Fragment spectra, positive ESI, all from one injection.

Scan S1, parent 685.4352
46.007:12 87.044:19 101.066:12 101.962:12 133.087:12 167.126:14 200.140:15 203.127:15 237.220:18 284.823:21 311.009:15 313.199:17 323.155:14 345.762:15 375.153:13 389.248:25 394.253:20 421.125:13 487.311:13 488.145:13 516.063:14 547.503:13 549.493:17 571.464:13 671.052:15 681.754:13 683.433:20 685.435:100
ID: Tentative composition C42H63NaO4P+. This ion alone may not settle the call. Elutes at 601 s.

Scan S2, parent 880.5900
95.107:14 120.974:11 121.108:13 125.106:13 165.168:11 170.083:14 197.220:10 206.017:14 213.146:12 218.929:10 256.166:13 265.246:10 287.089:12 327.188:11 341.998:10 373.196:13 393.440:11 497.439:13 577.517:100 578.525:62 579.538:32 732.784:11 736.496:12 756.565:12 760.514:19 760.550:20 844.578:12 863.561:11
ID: Tentative composition C45H87NO13P+. Likely class: Glycerophospholipids. Elutes at 583 s.
Peaks:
- 213.146 C12H21O3+
- 256.166 C10H27NO4P+
- 577.517 C37H69O4+
- 578.525 C33H73NO4P+
- 579.538 C37H71O4+
- 736.496 C34H75NO13P+
- 863.561 C45H84O13P+ (NH3 lost)

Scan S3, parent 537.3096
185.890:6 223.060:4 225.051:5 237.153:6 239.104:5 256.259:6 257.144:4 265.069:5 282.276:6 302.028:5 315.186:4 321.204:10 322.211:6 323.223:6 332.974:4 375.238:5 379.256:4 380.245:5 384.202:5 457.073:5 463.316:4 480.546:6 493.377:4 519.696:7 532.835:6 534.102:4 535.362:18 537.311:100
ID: Tentative composition C31H47NaO4P+. This ion alone may not settle the call. Elutes at 577 s.

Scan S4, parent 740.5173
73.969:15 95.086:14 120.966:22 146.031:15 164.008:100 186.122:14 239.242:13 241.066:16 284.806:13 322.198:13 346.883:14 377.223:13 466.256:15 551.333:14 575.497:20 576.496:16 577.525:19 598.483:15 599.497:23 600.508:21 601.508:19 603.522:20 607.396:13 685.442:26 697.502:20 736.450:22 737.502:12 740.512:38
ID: Tentatively the lipid PE 34:1 (C39H76NO8P, [M+Na]+). This scan alone may not settle the call. Elutes at 574 s.
Peaks:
- 95.086 C7H11+
- 164.008 C2H8NNaO4P+
- 577.525 C34H74O4P+
- 599.497 C37H68NaO4+
- 740.512 C39H76NNaO8P+ (precursor)

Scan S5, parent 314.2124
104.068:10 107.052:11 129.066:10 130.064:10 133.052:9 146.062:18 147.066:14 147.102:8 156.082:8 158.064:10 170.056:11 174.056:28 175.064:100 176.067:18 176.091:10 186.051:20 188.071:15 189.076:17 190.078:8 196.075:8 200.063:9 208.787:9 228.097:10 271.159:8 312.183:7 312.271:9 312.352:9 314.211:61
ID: Tentative composition C20H28NO2+. Elutes at 580 s.

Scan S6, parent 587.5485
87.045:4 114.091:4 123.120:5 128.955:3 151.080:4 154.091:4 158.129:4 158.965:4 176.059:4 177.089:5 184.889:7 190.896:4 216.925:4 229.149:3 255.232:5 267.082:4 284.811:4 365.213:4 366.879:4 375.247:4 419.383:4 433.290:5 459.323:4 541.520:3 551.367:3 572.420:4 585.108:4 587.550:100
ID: Tentative composition C36H72N2NaO2+. This ion alone may not settle the call. Elutes at 621 s.

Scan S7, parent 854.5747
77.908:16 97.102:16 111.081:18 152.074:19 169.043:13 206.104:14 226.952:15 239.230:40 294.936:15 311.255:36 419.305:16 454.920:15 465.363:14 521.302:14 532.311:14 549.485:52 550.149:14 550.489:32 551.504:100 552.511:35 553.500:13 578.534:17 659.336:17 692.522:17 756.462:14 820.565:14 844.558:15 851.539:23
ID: Tentatively the lipid PI 34:1 (C43H81O13P, [M+NH4]+). Elutes at 559 s.
Peaks:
- 97.102 C7H13+
- 111.081 C7H11O+
- 311.255 C19H35O3+
- 532.311 C26H46NO10+
- 549.485 C35H65O4+
- 551.504 C35H67O4+
- 692.522 C37H75NO8P+
- 756.462 C36H71NO13P+ (C7H14 lost)

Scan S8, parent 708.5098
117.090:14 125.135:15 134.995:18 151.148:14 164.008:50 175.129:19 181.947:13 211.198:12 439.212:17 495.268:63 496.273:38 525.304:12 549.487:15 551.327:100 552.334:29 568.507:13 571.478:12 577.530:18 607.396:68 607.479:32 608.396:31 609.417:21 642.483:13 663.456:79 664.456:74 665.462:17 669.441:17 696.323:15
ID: Low-mass fragments fit 151.148 C11H19+. Formula: undetermined. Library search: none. Elutes at 566 s.

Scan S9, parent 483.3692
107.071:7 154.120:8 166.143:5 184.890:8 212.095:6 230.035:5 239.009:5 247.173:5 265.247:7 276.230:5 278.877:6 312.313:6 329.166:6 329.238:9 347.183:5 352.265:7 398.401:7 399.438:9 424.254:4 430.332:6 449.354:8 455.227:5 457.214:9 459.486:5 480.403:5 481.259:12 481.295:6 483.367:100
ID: Tentative composition C26H52NaO6+. This ion alone may not settle the call. Elutes at 579 s.

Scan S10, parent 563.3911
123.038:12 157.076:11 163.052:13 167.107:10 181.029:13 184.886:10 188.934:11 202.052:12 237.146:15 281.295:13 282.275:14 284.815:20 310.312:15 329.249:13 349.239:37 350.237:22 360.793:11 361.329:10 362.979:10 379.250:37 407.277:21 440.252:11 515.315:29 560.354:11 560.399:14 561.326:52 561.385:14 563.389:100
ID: Low-mass fragments fit 167.107 C10H15O2+. Formula: undetermined. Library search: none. Elutes at 605 s.

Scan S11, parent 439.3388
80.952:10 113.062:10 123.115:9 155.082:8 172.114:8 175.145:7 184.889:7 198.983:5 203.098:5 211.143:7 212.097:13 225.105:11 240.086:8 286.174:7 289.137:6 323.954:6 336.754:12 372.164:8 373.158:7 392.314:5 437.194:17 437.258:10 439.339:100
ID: Tentative composition C24H48NaO5+. This ion alone may not settle the call. Elutes at 580 s.

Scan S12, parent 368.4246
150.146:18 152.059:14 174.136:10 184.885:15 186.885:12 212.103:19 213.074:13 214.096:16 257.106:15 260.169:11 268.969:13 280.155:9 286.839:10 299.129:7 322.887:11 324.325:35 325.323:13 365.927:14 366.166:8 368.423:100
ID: Tentative composition C25H54N+. This scan alone may not settle the call. Much of the strong signal is not assigned to this ion. Elutes at 557 s.

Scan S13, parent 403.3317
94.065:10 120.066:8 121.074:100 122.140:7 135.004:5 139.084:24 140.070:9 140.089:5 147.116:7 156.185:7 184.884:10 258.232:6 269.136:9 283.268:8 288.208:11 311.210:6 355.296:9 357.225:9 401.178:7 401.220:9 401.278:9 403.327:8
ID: Low-mass fragments fit 147.116 C11H15+, 94.065 C6H8N+. Candidate ion formulas, none certain: C25H43N2O2+ 0.20. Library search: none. Elutes at 597 s.

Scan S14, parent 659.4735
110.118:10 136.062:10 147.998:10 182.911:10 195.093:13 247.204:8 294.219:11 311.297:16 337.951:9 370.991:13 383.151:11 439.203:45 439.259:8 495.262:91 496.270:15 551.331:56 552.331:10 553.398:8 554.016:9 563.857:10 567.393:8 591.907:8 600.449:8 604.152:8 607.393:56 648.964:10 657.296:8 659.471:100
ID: Tentative composition C34H68NaO10+. This ion alone may not settle the call. Much of the strong signal is not assigned to this ion. Elutes at 573 s.

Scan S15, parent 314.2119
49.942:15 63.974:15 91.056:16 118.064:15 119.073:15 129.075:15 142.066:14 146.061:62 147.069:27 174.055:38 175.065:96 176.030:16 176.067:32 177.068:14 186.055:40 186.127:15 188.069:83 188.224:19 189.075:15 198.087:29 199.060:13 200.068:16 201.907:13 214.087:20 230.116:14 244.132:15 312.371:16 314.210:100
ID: Composition C20H28NO2+; not identified further. Elutes at 611 s.

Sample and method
Species named by the depositors: Homo sapiens
MS platform: maXis
Study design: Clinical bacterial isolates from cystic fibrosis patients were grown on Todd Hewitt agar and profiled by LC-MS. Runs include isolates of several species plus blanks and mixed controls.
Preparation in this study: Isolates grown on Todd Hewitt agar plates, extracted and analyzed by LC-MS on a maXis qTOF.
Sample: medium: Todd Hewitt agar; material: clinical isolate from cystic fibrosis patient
Data set: CF Strains Todd Hewitt Agar
